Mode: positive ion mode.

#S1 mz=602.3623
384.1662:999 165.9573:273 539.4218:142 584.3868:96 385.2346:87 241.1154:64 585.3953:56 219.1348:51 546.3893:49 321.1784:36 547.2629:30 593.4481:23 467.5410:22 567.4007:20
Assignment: Composition C34H49N3NaO5+; not identified further. A better scan would help confirm this. It comes off at 2203 s.

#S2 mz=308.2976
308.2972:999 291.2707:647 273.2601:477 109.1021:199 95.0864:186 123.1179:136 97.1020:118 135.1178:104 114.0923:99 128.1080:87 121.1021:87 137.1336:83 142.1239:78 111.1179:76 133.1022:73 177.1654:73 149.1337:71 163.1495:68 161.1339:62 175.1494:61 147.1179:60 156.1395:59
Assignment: Likely the lipid FA 20:2 amide (C20H37NO, [M+H]+). It comes off at 2240 s.
Annotated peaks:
- 95.0864 = C7H11+
- 97.1020 = C7H13+
- 109.1021 = C8H13+
- 111.1179 = C8H15+
- 114.0923 = C6H12NO+
- 121.1021 = C9H13+
- 123.1179 = C9H15+
- 128.1080 = C7H14NO+
- 133.1022 = C10H13+
- 135.1178 = C10H15+
- 137.1336 = C10H17+
- 142.1239 = C8H16NO+
- 147.1179 = C11H15+
- 149.1337 = C11H17+
- 156.1395 = C9H18NO+
- 161.1339 = C12H17+
- 163.1495 = C12H19+
- 177.1654 = C13H21+
- 273.2601 = C20H33+ (H2O + NH3 lost)
- 291.2707 = C20H35O+ (NH3 lost)
- 308.2972 = precursor

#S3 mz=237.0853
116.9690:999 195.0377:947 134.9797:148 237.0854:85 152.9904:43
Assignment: Reads as calcium adduct ion (CaC8H21O3S+). It comes off at 2246 s.

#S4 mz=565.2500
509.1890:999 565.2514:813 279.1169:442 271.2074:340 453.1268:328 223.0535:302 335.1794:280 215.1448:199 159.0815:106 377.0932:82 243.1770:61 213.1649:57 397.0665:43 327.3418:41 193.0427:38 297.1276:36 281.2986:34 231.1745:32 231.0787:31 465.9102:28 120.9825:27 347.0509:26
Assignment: Ion formula probably C29H43O7P2+. It comes off at 2227 s.
Annotated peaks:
- 159.0815 = C11H11O+
- 213.1649 = C16H21+
- 215.1448 = C15H19O+
- 223.0535 = C11H12O3P+
- 243.1770 = C17H23O+
- 271.2074 = C19H27O+
- 279.1169 = C15H20O3P+
- 335.1794 = C19H28O3P+
- 377.0932 = C15H23O7P2+
- 453.1268 = C21H27O7P2+
- 509.1890 = C25H35O7P2+ (C4H8 lost)
- 565.2514 = precursor

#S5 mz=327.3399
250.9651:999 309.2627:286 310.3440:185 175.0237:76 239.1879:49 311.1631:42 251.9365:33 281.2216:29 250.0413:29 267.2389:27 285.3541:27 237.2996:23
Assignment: Composition C20H43N2O+; not identified further. A better scan would help confirm this. Some main peaks are unassigned, so the spectrum may be mixed. It comes off at 2195 s.

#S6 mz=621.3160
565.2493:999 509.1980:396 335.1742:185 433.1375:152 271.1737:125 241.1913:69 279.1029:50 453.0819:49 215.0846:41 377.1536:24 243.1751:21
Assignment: Composition C33H51O7P2+; not identified further. A better scan would help confirm this. It comes off at 2185 s.

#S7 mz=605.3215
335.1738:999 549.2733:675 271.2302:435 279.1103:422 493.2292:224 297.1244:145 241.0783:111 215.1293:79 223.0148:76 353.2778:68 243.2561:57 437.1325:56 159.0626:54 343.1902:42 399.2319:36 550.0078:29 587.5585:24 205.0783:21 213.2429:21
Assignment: Composition C33H51O6P2+; not identified further. A better scan would help confirm this. It comes off at 2272 s.

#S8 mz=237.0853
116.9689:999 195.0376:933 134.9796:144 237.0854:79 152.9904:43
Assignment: Reads as calcium adduct ion (CaC8H21O3S+). It comes off at 2178 s.

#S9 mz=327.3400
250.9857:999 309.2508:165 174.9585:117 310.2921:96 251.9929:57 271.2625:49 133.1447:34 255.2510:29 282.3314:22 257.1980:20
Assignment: Composition C20H43N2O+; not identified further. A better scan would help confirm this. Some main peaks are unassigned, so the spectrum may be mixed. It comes off at 2264 s.

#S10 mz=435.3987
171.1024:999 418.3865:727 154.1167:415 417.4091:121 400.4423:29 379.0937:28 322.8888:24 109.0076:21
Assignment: Composition C27H51N2O2+; not identified further. A better scan would help confirm this. Some main peaks are unassigned, so the spectrum may be mixed. It comes off at 2213 s.

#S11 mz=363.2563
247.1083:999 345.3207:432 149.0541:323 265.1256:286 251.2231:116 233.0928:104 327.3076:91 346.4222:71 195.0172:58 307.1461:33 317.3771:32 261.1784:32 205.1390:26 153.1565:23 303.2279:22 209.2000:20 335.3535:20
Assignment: Composition C22H35O4+; not identified further. A better scan would help confirm this. Some main peaks are unassigned, so the spectrum may be mixed. It comes off at 2219 s.

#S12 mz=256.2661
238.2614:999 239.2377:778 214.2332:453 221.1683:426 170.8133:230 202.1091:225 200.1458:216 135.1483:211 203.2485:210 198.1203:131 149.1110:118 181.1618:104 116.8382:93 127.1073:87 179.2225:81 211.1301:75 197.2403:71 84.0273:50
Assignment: Ion formula probably C16H34NO+. Some main peaks are unassigned, so the spectrum may be mixed. It comes off at 2200 s.

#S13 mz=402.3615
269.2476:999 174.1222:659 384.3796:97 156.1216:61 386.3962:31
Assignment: Composition C23H48NO4+; not identified further. A better scan would help confirm this. It comes off at 2205 s.

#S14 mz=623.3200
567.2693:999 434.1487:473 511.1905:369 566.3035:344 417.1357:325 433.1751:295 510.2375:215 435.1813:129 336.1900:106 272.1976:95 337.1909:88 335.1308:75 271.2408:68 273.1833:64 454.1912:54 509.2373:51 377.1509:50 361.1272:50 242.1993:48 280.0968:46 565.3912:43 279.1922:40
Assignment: Ion formula probably C33H51O7P2+. The selected precursor is its M+2 isotope peak. It comes off at 2196 s.

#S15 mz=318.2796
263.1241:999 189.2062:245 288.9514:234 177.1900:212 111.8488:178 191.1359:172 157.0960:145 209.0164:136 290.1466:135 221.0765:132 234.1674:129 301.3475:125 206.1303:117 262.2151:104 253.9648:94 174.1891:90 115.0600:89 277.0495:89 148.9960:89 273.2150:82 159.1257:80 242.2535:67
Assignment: Composition C19H37NNaO+; not identified further. This ion alone may not settle the call. It comes off at 2265 s.

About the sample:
Source: Mus musculus
Mass spectrometer: LTQ Orbitrap Velos
Preparation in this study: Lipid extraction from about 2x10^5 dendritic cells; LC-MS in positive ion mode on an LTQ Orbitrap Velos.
Time: 0 h
Method: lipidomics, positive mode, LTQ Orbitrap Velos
Treatment: untreated
Material: dendritic cells
Study: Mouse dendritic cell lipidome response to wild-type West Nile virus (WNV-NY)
Tags: omics, proteomics, West Nile virus
